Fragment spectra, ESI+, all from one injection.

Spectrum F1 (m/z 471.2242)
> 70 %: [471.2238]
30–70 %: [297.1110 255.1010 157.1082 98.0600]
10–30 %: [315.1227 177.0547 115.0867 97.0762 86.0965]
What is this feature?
Low-mass fragments fit 157.1082 C6H13N4O+, 115.0867 C5H11N2O+, 98.0600 C5H8NO+, 97.0762 C5H9N2+, 86.0965 C5H12N+. tR 3.0 min.

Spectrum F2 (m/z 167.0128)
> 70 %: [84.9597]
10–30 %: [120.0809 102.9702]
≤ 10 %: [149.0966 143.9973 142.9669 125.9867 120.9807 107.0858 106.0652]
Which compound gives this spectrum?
Probably not a sample metabolite as such: calcium adduct ion, CaC5H7N2O2+. Confidence 0.86. tR 3.0 min.

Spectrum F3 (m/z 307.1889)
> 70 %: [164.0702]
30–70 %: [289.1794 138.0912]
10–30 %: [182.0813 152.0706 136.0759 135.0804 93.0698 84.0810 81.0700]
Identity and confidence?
Neutral losses: H2O to 289.1794. Low-mass fragments fit 135.0804 C9H11O+, 93.0698 C7H9+, 84.0810 C5H10N+, 81.0700 C6H9+. tR 3.0 min.

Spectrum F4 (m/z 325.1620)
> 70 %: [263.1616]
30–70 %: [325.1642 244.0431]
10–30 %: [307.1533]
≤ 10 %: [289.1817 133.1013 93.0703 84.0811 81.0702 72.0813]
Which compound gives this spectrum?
Low-mass fragments fit 133.1013 C10H13+, 93.0703 C7H9+, 84.0811 C5H10N+, 81.0702 C6H9+, 72.0813 C4H10N+. tR 3.0 min.

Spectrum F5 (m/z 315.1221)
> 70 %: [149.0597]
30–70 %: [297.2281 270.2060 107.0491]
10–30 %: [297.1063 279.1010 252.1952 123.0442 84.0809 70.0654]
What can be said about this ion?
Neutral losses: 2 H2O to 279.1010. Low-mass fragments fit 123.0442 C7H7O2+, 107.0491 C7H7O+, 84.0809 C5H10N+, 70.0654 C4H8N+. tR 3.0 min.

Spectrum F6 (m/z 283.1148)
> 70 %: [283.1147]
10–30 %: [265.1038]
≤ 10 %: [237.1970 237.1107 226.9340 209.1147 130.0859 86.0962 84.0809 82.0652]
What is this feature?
Neutral losses: H2O to 265.1038, CH2O2 to 237.1107, C2H2O3 to 209.1147. Low-mass fragments fit 130.0859 C6H12NO2+, 86.0962 C5H12N+, 84.0809 C5H10N+, 82.0652 C5H8N+. tR 3.1 min.

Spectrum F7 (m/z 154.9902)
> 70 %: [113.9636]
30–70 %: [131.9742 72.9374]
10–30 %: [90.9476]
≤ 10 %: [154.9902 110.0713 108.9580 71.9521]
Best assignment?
Reads as inorganic or metal-containing ion. Confidence 0.80. tR 3.0 min.

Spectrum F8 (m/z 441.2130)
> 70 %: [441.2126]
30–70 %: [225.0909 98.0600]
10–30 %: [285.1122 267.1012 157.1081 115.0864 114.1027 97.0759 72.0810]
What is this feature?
Likely formula C23H28N4O5 ([M+H]+, ion C23H29N4O5+). Confidence 0.76. tR 3.1 min.
Peak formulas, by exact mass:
- 72.0810: C4H10N+
- 97.0759: C5H9N2+
- 98.0600: C5H8NO+
- 114.1027: C5H12N3+
- 115.0864: C5H11N2O+
- 157.1081: C6H13N4O+
- 225.0909: C15H13O2+
- 267.1012: C17H15O3+
- 285.1122: C17H17O4+
- 441.2126: precursor
Possible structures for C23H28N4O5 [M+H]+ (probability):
- N=C(N)NCCCCNC(=O)C1c2cc(CCC(=O)O)ccc2OC1c1ccc(O)cc1 (in silico) 13%
- N=C(N)NCCCCNC(=O)C1C(c2ccc(O)cc2)C(C(=O)O)C1c1ccc(O)cc1 (in silico) 3%
- none of these 84%

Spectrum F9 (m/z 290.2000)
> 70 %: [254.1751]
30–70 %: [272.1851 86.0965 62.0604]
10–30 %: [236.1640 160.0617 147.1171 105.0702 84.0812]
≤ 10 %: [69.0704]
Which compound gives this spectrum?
Low-mass fragments fit 86.0965 C5H12N+, 84.0812 C5H10N+, 69.0704 C5H9+, 62.0604 C2H8NO+. tR 3.0 min.

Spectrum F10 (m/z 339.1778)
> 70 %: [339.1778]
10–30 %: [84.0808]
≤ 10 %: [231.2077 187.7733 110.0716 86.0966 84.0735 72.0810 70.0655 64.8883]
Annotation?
Low-mass fragments fit 110.0716 C5H8N3+, 86.0966 C5H12N+, 84.0808 C5H10N+, 72.0810 C4H10N+, 70.0655 C4H8N+. tR 3.0 min.

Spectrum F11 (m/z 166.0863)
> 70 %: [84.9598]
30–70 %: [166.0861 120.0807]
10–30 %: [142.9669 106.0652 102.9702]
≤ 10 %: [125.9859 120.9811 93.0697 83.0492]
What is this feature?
The ion is C9H12NO2+. Some main peaks are unassigned, so the spectrum may be mixed. tR 3.0 min.

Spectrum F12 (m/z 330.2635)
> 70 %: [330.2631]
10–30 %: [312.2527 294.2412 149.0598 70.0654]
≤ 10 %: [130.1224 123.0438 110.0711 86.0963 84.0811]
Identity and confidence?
Likely formula C18H35NO4 ([M+H]+, ion C18H36NO4+). Confidence 0.80. tR 3.1 min.
Peak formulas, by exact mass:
- 70.0654: C4H8N+
- 84.0811: C5H10N+
- 86.0963: C5H12N+
- 123.0438: C7H7O2+
- 130.1224: C7H16NO+
- 149.0598: C9H9O2+
- 312.2527: C18H34NO3+
- 330.2631: precursor
Possible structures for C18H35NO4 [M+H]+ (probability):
- CC1NC(CCCCCCCCCC(O)CC(=O)O)CCC1O 6%
- CC(O)C1CCC(CCCCCCCCCC(O)CC(=O)O)N1 4%
- none of these 90%

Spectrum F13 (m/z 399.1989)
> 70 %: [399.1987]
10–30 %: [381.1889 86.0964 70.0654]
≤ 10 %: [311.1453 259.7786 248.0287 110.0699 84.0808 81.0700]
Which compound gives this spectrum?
Neutral losses: H2O to 381.1889. Low-mass fragments fit 86.0964 C5H12N+, 84.0808 C5H10N+, 81.0700 C6H9+, 70.0654 C4H8N+. tR 3.0 min.

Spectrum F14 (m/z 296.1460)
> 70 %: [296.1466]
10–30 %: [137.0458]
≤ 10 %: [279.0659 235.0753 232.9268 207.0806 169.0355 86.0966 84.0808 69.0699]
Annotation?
Tentative composition C19H22NS+. This scan alone may not settle the call. tR 3.0 min.

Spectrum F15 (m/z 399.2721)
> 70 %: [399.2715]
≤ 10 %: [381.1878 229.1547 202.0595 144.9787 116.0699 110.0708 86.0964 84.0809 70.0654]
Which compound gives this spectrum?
Low-mass fragments fit 110.0708 C5H8N3+, 86.0964 C5H12N+, 84.0809 C5H10N+, 70.0654 C4H8N+. tR 3.0 min.

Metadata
Organism or sample type: Mus musculus
Instrument: Q Exactive
Latitude and longitude as deposited: 42.06 N, 87.67 W
Method: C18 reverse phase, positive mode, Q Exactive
Treatment: BBS (control)
Sleep: sleep deprivation
Time: post stress
Strain: C57BL/6N
Material: stool
Extract: methanol-water (1:1)
Project: ONR Primary - Stool
